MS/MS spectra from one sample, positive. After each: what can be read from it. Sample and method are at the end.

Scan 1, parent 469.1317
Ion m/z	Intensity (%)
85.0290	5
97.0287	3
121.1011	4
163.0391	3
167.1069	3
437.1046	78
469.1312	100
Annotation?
Tentative composition C19H26NaO12+. Energy setting: 27.5.
Fragment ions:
  85.0290: C4H5O2+
  121.1011: C9H13+
  163.0391: C9H7O3+
  437.1046: C18H22NaO11+
  469.1312: precursor

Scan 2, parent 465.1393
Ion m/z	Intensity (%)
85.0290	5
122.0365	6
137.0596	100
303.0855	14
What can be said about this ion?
Tentative composition C22H25O11+. Energy setting: 27.5.
Fragment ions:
  85.0290: C4H5O2+
  137.0596: C8H9O2+

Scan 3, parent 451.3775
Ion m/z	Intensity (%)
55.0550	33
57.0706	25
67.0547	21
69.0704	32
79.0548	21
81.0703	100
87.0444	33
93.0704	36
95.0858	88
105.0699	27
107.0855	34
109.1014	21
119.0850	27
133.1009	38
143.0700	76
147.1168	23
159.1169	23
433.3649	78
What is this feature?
Tentative composition C28H51O4+. Energy setting: 27.5.
Fragment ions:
  55.0550: C4H7+
  57.0706: C4H9+
  67.0547: C5H7+
  69.0704: C5H9+
  79.0548: C6H7+
  81.0703: C6H9+
  87.0444: C4H7O2+
  93.0704: C7H9+
  95.0858: C7H11+
  105.0699: C8H9+
  107.0855: C8H11+
  109.1014: C8H13+
  119.0850: C9H11+
  133.1009: C10H13+
  143.0700: C7H11O3+
  147.1168: C11H15+
  159.1169: C12H15+

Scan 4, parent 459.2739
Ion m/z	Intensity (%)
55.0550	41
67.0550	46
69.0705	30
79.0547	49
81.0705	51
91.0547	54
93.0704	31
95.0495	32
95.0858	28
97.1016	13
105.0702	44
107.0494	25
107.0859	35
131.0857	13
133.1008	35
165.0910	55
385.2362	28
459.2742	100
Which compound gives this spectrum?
Ion C27H39O6+, likely [M+H]+ of C27H38O6; structure open. Energy setting: 27.5.
Fragment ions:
  55.0550: C4H7+
  67.0550: C5H7+
  69.0705: C5H9+
  79.0547: C6H7+
  81.0705: C6H9+
  91.0547: C7H7+
  93.0704: C7H9+
  95.0495: C6H7O+
  95.0858: C7H11+
  97.1016: C7H13+
  105.0702: C8H9+
  107.0494: C7H7O+
  107.0859: C8H11+
  131.0857: C10H11+
  133.1008: C10H13+
  165.0910: C10H13O2+
  459.2742: precursor

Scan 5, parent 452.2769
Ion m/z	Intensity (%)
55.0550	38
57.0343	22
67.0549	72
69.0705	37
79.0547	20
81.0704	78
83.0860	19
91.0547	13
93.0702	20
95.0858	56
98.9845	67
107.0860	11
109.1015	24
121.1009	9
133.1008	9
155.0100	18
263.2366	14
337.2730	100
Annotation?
Composition C21H43NO7P+; not identified further. Energy setting: 27.5.
Fragment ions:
  55.0550: C4H7+
  57.0343: C3H5O+
  67.0549: C5H7+
  69.0705: C5H9+
  79.0547: C6H7+
  81.0704: C6H9+
  83.0860: C6H11+
  91.0547: C7H7+
  93.0702: C7H9+
  95.0858: C7H11+
  98.9845: H4O4P+
  107.0860: C8H11+
  109.1015: C8H13+
  121.1009: C9H13+
  133.1008: C10H13+
  155.0100: C3H8O5P+
  263.2366: C18H31O+

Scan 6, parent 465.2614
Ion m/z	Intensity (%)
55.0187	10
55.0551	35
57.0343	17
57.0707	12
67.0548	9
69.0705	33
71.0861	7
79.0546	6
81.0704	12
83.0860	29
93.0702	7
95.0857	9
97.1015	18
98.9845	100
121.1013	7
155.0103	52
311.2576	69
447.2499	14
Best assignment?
Likely the lipid LPG 16:1 (C22H43O9P, [M+H-H2O]+). Energy setting: 27.5.
Fragment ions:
  55.0187: C3H3O+
  55.0551: C4H7+
  57.0343: C3H5O+
  57.0707: C4H9+
  67.0548: C5H7+
  69.0705: C5H9+
  71.0861: C5H11+
  79.0546: C6H7+
  81.0704: C6H9+
  83.0860: C6H11+
  93.0702: C7H9+
  95.0857: C7H11+
  97.1015: C7H13+
  98.9845: H4O4P+
  121.1013: C9H13+
  155.0103: C3H8O5P+
  311.2576: C19H35O3+
  447.2499: C22H40O7P+

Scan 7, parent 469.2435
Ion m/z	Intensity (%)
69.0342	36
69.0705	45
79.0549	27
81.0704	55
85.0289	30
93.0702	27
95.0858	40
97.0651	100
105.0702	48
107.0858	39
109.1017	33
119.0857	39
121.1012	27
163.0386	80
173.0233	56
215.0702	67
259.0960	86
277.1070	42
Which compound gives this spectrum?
Ranked ion formulas (unconfirmed): C24H37O9+ (76% of fragment height). If right, neutral C24H36O9, [M+H]+. Assuming C24H37O9+: assigned ions: 277.1070 C15H17O5+, 215.0702 C13H11O3+, 163.0386 C9H7O3+, 121.1012 C9H13+, 119.0857 C9H11+, 109.1017 C8H13+, 107.0858 C8H11+, 105.0702 C8H9+, 97.0651 C6H9O+, 95.0858 C7H11+, 93.0702 C7H9+, 85.0289 C4H5O2+, 81.0704 C6H9+, 79.0549 C6H7+, 69.0705 C5H9+, 69.0342 C4H5O+. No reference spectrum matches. Energy setting: 27.5.

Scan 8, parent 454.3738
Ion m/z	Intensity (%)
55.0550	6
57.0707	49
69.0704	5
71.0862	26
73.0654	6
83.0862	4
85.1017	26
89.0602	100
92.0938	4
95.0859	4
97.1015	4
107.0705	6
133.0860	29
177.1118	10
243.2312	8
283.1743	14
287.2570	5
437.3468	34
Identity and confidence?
Tentatively CCCCCCCCCCCOCCOCCOCCOCCOCCOCCO or a related isomer (C23H48O7, [M+NH4]+). Likely class: Organooxygen compounds. Energy setting: 27.5.
Fragment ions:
  55.0550: C4H7+
  57.0707: C4H9+
  69.0704: C5H9+
  71.0862: C5H11+
  73.0654: C4H9O+
  85.1017: C6H13+
  89.0602: C4H9O2+
  97.1015: C7H13+
  107.0705: C4H11O3+
  133.0860: C6H13O3+
  177.1118: C8H17O4+
  243.2312: C15H31O2+
  437.3468: C23H49O7+
Chance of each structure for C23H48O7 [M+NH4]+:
  CCCCCCCCCCCOCCOCCOCCOCCOCCOCCO: 0.66
  something else: 0.34

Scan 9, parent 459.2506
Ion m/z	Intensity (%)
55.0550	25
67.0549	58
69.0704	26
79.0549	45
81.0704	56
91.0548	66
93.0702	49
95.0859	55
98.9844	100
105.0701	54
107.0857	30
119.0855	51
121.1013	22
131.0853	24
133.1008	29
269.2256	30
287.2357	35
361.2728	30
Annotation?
Tentatively the lipid LPA 20:4 (C23H39O7P, [M+H]+). Energy setting: 27.5.
Fragment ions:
  55.0550: C4H7+
  67.0549: C5H7+
  69.0704: C5H9+
  79.0549: C6H7+
  81.0704: C6H9+
  91.0548: C7H7+
  93.0702: C7H9+
  95.0859: C7H11+
  98.9844: H4O4P+
  105.0701: C8H9+
  107.0857: C8H11+
  119.0855: C9H11+
  121.1013: C9H13+
  131.0853: C10H11+
  133.1008: C10H13+
  269.2256: C20H29+
  361.2728: C23H37O3+

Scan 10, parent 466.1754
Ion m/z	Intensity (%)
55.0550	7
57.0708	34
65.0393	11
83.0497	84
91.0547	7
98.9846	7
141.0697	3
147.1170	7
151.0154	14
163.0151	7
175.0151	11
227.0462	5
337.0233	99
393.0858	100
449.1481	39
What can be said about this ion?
Neutral losses: NH3 to 449.1481. Small ions: 147.1170 C11H15+, 91.0547 C7H7+, 83.0497 C5H7O+. Ranked ion formulas (unconfirmed): C19H34NO8P2+ (87% of fragment height). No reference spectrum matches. Energy setting: 27.5.

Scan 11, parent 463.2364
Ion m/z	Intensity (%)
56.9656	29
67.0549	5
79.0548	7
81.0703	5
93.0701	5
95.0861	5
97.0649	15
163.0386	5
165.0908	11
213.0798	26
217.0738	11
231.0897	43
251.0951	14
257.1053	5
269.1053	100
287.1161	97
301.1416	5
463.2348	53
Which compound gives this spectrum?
Small ions: 97.0649 C6H9O+, 81.0703 C6H9+, 79.0548 C6H7+. No confident formula. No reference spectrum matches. Energy setting: 27.5.

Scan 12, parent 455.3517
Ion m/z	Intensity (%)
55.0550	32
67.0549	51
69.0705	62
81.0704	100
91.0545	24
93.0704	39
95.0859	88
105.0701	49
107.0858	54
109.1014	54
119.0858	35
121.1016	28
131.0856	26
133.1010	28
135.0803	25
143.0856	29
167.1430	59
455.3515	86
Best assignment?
Tentative composition C30H47O3+. The call may need more than this one scan. Energy setting: 27.5.
Fragment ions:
  55.0550: C4H7+
  67.0549: C5H7+
  69.0705: C5H9+
  81.0704: C6H9+
  91.0545: C7H7+
  93.0704: C7H9+
  95.0859: C7H11+
  105.0701: C8H9+
  107.0858: C8H11+
  109.1014: C8H13+
  119.0858: C9H11+
  121.1016: C9H13+
  131.0856: C10H11+
  133.1010: C10H13+
  135.0803: C9H11O+
  143.0856: C11H11+
  167.1430: C11H19O+
  455.3515: precursor

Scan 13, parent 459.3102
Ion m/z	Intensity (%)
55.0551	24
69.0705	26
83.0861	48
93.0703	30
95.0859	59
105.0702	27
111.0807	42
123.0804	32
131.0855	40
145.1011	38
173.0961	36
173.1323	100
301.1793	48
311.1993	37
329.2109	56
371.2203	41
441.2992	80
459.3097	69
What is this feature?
[M+H-2H2O]+ of C28H46O7; probably Makisteron-A, CC(CC(O)C(C)(O)C1CCC2(O)C3=CC(=O)C4CC(O)C(O)CC4(C)C3CCC12C)C(C)(C)O or a near isomer. Energy setting: 27.5.
Fragment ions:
  55.0551: C4H7+
  69.0705: C5H9+
  83.0861: C6H11+
  93.0703: C7H9+
  95.0859: C7H11+
  105.0702: C8H9+
  111.0807: C7H11O+
  123.0804: C8H11O+
  131.0855: C10H11+
  145.1011: C11H13+
  173.0961: C12H13O+
  173.1323: C13H17+
  301.1793: C19H25O3+
  329.2109: C21H29O3+
  441.2992: C28H41O4+
  459.3097: precursor
Chance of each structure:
  Makisteron-A, CC(CC(O)C(C)(O)C1CCC2(O)C3=CC(=O)C4CC(O)C(O)CC4(C)C3CCC12C)C(C)(C)O as [M+H-2H2O]+: 0.47
  Panuosterone, CC(C)C(C)(O)CC(O)C(C)(O)C1CCC2(O)C3=CC(=O)C4CC(O)C(O)CC4(C)C3CCC12C as [M+H-2H2O]+: 0.11
  C=C(CC(O)C(C)(O)C1CCC2(O)C3=CC(=O)C4CC(O)C(O)CC4(C)C3CCC12C)C(C)C as [M+H-H2O]+: 0.09
  CC(CC(C)(C)O)C(O)C(C)(O)C1CCC2(O)C3=CC(=O)C4CC(O)C(O)CC4(C)C3CCC12C as [M+H-2H2O]+: 0.05
  something else: 0.28

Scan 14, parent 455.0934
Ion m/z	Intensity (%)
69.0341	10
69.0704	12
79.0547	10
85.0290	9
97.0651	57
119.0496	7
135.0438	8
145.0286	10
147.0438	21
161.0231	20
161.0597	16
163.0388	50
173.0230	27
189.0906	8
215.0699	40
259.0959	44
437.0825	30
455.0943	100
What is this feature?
Neutral losses: H2O to 437.0825. Ranked ion formulas (unconfirmed): C18H19N2O12+ (94% of fragment height). If right, neutral C18H18N2O12, [M+H]+. Assuming C18H19N2O12+: fragment formulas: 437.0825 C18H17N2O11+, 259.0959 C15H15O4+, 215.0699 C13H11O3+, 189.0906 C12H13O2+, 163.0388 C9H7O3+, 161.0597 C10H9O2+, 161.0231 C9H5O3+, 147.0438 C9H7O2+, 145.0286 C9H5O2+, 135.0438 C8H7O2+, 119.0496 C8H7O+, 97.0651 C6H9O+, 85.0290 C4H5O2+, 79.0547 C6H7+, 69.0704 C5H9+, 69.0341 C4H5O+. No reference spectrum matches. Energy setting: 27.5.

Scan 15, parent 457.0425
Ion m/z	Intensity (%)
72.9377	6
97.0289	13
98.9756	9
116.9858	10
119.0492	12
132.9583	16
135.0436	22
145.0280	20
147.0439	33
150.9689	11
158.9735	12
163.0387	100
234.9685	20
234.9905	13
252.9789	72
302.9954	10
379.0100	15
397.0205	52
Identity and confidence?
Small ions: 97.0289 C5H5O2+. Ranked ion formulas (unconfirmed): C16H20NaO10P2+ (94% of fragment height). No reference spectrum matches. Energy setting: 27.5.

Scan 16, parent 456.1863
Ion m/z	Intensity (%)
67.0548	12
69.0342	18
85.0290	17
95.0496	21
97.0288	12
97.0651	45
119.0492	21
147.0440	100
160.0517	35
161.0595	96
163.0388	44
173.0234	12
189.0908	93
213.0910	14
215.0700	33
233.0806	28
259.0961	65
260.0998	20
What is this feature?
Ion C21H30NO10+, likely [M+NH4]+ of C21H26O10; structure open. Energy setting: 27.5.
Fragment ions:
  67.0548: C5H7+
  69.0342: C4H5O+
  85.0290: C4H5O2+
  95.0496: C6H7O+
  97.0288: C5H5O2+
  97.0651: C6H9O+
  119.0492: C8H7O+
  147.0440: C9H7O2+
  160.0517: C10H8O2+•
  161.0595: C10H9O2+
  163.0388: C9H7O3+
  189.0908: C12H13O2+
  213.0910: C14H13O2+
  215.0700: C13H11O3+
  233.0806: C13H13O4+
  259.0961: C15H15O4+

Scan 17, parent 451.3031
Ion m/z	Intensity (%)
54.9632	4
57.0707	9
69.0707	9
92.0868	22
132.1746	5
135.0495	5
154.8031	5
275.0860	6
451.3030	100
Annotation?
Tentative composition C24H44NaO6+. Energy setting: 27.5.

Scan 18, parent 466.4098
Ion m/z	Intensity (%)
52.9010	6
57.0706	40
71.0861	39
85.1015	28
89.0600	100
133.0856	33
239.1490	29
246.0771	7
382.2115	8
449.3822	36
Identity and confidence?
Tentatively CCCCCCCCCCCCCCCOCCOCCOCCOCCOCCO or a related isomer (C25H52O6, [M+NH4]+). Likely class: Organooxygen compounds. Energy setting: 27.5.
Fragment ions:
  57.0706: C4H9+
  71.0861: C5H11+
  85.1015: C6H13+
  239.1490: C10H23O6+
Chance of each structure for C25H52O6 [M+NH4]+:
  CCCCCCCCCCCCCCCOCCOCCOCCOCCOCCO: 0.57
  something else: 0.43

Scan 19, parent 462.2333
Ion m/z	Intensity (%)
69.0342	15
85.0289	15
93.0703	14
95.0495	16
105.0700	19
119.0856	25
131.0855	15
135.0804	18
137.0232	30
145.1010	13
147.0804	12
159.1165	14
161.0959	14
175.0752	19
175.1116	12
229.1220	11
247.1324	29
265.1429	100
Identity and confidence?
Tentatively dihydrophaseic acid 4-O-glucoside, CC(C=CC1(O)C2(C)COC1(C)CC(OC1OC(CO)C(O)C(O)C1O)C2)=CC(=O)O or a related isomer (C21H32O10, [M+NH4]+). Energy setting: 27.5.
Fragment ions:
  69.0342: C4H5O+
  85.0289: C4H5O2+
  93.0703: C7H9+
  95.0495: C6H7O+
  105.0700: C8H9+
  119.0856: C9H11+
  131.0855: C10H11+
  135.0804: C9H11O+
  137.0232: C7H5O3+
  145.1010: C11H13+
  147.0804: C10H11O+
  159.1165: C12H15+
  161.0959: C11H13O+
  175.0752: C11H11O2+
  175.1116: C12H15O+
  229.1220: C15H17O2+
  247.1324: C15H19O3+
  265.1429: C15H21O4+
Chance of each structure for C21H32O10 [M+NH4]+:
  CC1C2(OC3OC(CO)C(O)C(O)C3O)CC34CC(=O)OC3(CC(O)C4C)C1(C)CO2: 0.08
  dihydrophaseic acid 4-O-glucoside, CC(C=CC1(O)C2(C)COC1(C)CC(OC1OC(CO)C(O)C(O)C1O)C2)=CC(=O)O: 0.07
  something else: 0.85

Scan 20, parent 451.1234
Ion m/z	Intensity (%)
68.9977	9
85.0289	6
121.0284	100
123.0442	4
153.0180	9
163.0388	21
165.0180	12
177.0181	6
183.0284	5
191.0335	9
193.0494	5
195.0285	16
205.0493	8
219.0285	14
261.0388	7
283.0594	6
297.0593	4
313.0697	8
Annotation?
[M+H]+ of C21H22O11; best candidate, uncertain: 6C-glucosyl-2-hydroxynaringenin, O=C(CC(=O)c1c(O)cc(O)c(C2OC(CO)C(O)C(O)C2O)c1O)c1ccc(O)cc1. Energy setting: 27.5.
Fragment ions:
  68.9977: C3HO2+
  85.0289: C4H5O2+
  121.0284: C7H5O2+
  123.0442: C7H7O2+
  153.0180: C7H5O4+
  163.0388: C9H7O3+
  165.0180: C8H5O4+
  177.0181: C9H5O4+
  183.0284: C8H7O5+
  191.0335: C10H7O4+
  193.0494: C10H9O4+
  195.0285: C9H7O5+
  205.0493: C11H9O4+
  219.0285: C11H7O5+
  261.0388: C13H9O6+
  283.0594: C16H11O5+
Chance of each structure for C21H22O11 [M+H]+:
  6C-glucosyl-2-hydroxynaringenin, O=C(CC(=O)c1c(O)cc(O)c(C2OC(CO)C(O)C(O)C2O)c1O)c1ccc(O)cc1: 0.55
  O=C1CC(O)(c2ccc(O)cc2)Oc2c1c(O)cc(O)c2C1OC(CO)C(O)C(O)C1O: 0.05
  something else: 0.40

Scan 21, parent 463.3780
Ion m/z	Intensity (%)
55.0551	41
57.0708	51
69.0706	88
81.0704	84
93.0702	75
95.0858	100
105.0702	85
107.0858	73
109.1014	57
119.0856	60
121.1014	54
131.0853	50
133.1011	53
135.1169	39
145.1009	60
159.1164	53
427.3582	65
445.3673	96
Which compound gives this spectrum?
Ion C29H51O4+, likely [M+H]+ of C29H50O4; structure open. Energy setting: 27.5.
Fragment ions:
  55.0551: C4H7+
  57.0708: C4H9+
  69.0706: C5H9+
  81.0704: C6H9+
  93.0702: C7H9+
  95.0858: C7H11+
  105.0702: C8H9+
  107.0858: C8H11+
  109.1014: C8H13+
  119.0856: C9H11+
  121.1014: C9H13+
  131.0853: C10H11+
  133.1011: C10H13+
  135.1169: C10H15+
  145.1009: C11H13+
  159.1164: C12H15+
  427.3582: C29H47O2+
  445.3673: C29H49O3+

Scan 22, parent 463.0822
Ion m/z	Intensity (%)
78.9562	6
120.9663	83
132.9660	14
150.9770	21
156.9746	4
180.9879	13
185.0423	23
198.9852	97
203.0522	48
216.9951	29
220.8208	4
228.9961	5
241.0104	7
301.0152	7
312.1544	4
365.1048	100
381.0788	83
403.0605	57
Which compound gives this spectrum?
Neutral losses: C2H4O2 to 403.0605, H3PO4 to 365.1048. No confident formula. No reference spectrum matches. Energy setting: 27.5.

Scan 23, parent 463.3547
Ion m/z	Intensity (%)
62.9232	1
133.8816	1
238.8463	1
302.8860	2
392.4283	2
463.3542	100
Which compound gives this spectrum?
Tentative composition C30H48NaO2+. Energy setting: 27.5.

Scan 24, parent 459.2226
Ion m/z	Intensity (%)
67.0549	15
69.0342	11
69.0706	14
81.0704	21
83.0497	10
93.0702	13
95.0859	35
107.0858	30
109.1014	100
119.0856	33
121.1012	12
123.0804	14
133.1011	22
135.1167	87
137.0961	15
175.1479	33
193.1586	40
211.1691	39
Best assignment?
Tentatively CC1=CC(=O)CC(C)(C)C1CCC(C)OC1OC(COC(=O)CC(=O)O)C(O)C(O)C1O or a related isomer (C22H34O10, [M+H]+). Energy setting: 27.5.
Fragment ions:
  67.0549: C5H7+
  69.0342: C4H5O+
  69.0706: C5H9+
  81.0704: C6H9+
  83.0497: C5H7O+
  93.0702: C7H9+
  95.0859: C7H11+
  107.0858: C8H11+
  109.1014: C8H13+
  119.0856: C9H11+
  121.1012: C9H13+
  123.0804: C8H11O+
  133.1011: C10H13+
  135.1167: C10H15+
  137.0961: C9H13O+
  175.1479: C13H19+
  193.1586: C13H21O+
  211.1691: C13H23O2+
Chance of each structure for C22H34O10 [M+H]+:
  CC1=CC(=O)CC(C)(C)C1CCC(C)OC1OC(COC(=O)CC(=O)O)C(O)C(O)C1O: 0.67
  something else: 0.33

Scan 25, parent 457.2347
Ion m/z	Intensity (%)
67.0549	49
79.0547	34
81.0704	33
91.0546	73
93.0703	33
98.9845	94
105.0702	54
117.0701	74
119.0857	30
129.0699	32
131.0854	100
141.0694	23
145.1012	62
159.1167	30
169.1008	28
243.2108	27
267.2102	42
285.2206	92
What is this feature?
Tentative composition C23H38O7P+. Energy setting: 27.5.
Fragment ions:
  67.0549: C5H7+
  79.0547: C6H7+
  81.0704: C6H9+
  91.0546: C7H7+
  93.0703: C7H9+
  98.9845: H4O4P+
  105.0702: C8H9+
  117.0701: C9H9+
  119.0857: C9H11+
  129.0699: C10H9+
  131.0854: C10H11+
  141.0694: C11H9+
  145.1012: C11H13+
  159.1167: C12H15+
  169.1008: C13H13+
  243.2108: C18H27+
  267.2102: C20H27+
  285.2206: C20H29O+

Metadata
Source given for the study: Alsophila spinulosa
Acquired on: Q Exactive
Study: Reference metabolome of Alsophila spinulosa, several tissues, redundant spectra removed
